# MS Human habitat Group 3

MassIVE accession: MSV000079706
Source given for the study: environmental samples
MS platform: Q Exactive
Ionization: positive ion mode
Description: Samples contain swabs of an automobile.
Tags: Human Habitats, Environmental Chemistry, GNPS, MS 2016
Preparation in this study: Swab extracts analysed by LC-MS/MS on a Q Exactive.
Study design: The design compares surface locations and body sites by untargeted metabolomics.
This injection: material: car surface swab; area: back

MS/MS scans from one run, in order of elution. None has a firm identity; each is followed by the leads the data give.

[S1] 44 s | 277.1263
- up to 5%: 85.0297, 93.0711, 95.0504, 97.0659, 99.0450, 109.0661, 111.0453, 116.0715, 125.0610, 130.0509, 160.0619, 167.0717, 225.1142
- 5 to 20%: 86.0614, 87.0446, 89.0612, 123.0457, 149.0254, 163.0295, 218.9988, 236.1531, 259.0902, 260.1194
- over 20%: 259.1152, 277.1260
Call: Losses from the precursor: H2O to 259.1152. Low-mass fragments fit 87.0446 C4H7O2+.

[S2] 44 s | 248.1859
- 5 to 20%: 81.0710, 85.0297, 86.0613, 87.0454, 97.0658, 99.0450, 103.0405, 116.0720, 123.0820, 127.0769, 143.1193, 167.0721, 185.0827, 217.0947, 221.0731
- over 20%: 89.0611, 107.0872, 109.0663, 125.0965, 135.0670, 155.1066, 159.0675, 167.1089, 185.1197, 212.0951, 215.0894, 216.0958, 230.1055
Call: Tentative composition C12H26NO4+. This scan alone may not settle the call. Much of the strong signal is not assigned to this ion.

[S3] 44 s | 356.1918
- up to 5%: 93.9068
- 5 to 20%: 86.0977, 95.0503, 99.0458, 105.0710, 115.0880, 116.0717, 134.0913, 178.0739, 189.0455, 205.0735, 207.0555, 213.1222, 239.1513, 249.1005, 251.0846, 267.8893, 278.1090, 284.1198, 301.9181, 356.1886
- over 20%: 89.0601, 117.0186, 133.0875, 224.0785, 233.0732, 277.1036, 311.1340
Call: Tentative composition C14H30NO9+. This scan alone may not settle the call.
